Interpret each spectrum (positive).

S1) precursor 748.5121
Intense, over 50%: 573.4868 [C37H65O4+ loss of C2H10NO6P]
Moderate, 10 to 50%: 220.1687	239.2357	313.2723	317.2474 [C21H33O2+]	318.1457 [C14H25NO5P+]	392.1820	507.4013	574.4908	589.4819 [C37H65O5+ loss of C2H10NO5P]
Faint, up to 10%: 95.0864 [C7H11+]	109.1023 [C8H13+]	149.1342	238.1787	261.2227 [C18H29O+]	282.2783 [C18H36NO+]	304.2610	335.2586 [C21H35O3+]	336.1559 [C14H27NO6P+]	508.4068	575.4957	630.4109 [C33H61NO8P+ loss of C6H14O2]
ID: Likely formula C39H74NO10P ([M+H]+, ion C39H75NO10P+). Class: Glycerophospholipids. Confidence 0.79. RT = 489 s

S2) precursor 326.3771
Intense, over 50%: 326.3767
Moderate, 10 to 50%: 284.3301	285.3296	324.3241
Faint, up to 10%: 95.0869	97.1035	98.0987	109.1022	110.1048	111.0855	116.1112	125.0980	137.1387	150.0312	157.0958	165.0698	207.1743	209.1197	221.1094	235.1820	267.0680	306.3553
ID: Ion formula C22H48N+; adduct and structure open. A better scan would help confirm this. RT = 496 s

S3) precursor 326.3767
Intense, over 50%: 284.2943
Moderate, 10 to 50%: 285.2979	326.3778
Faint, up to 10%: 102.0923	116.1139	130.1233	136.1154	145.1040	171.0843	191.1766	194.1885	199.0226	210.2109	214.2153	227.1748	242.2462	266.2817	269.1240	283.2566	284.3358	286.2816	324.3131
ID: Tentative composition C22H48N+. A better scan would help confirm this. RT = 500 s

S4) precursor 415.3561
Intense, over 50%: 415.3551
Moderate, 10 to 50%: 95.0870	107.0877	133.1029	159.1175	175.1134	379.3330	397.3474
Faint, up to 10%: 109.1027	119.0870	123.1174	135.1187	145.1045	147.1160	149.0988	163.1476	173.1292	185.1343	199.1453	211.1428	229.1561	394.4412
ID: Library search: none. No formula scored well. Precursor loses H2O to 397.3474. Fragments with one fitting formula: 159.1175 C12H15+, 123.1174 C9H15+. RT = 502 s

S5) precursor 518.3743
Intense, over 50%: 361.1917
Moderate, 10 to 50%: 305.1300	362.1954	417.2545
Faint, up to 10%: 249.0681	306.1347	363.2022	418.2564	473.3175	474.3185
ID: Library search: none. Candidate ion formulas, none certain: C31H53NO3P+, score 0.14. RT = 507 s

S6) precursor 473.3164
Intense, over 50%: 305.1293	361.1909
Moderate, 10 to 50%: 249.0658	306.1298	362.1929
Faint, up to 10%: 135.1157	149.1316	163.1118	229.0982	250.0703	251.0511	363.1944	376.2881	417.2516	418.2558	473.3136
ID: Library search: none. Candidate ion formulas, none certain: C31H41N2O2+, score 0.18. RT = 507 s

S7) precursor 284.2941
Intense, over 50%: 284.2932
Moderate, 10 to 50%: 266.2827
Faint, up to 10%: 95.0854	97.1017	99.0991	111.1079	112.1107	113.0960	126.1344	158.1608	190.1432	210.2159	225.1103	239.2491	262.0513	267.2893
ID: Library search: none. No formula scored well. Fragments with one fitting formula: 97.1017 C7H13+. RT = 508 s

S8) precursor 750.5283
Intense, over 50%: 575.5028 [C37H67O4+ loss of C2H10NO6P]
Moderate, 10 to 50%: 109.1021 [C8H13+]	180.1382 [C11H18NO+]	239.2375 [C16H31O+]	274.2507	275.2331	278.1142 [C15H18O5+•]	306.2744	313.2711	352.1518 [C14H27NO7P+]	576.5043	577.5046
Faint, up to 10%: 198.1498 [C11H20NO2+]	245.2269 [C18H29+]	263.2366 [C18H31O+]	296.1245	314.2756	319.2589	334.1433	467.3676 [C28H52O3P+]	591.4918 [C37H68O3P+ loss of C2H9NO7]	609.5066
ID: Tentative composition C39H77NO10P+. Class: Glycerophospholipids. A better scan would help confirm this. Confidence 0.87. RT = 509 s

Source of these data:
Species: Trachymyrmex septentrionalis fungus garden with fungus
MS platform: maXis
Study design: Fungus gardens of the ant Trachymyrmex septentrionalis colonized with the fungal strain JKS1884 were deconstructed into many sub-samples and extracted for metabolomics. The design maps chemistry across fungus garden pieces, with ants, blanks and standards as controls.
Material: fungus garden
Extract: dichloromethane-methanol 2:1
Strain: JKS1884
Method: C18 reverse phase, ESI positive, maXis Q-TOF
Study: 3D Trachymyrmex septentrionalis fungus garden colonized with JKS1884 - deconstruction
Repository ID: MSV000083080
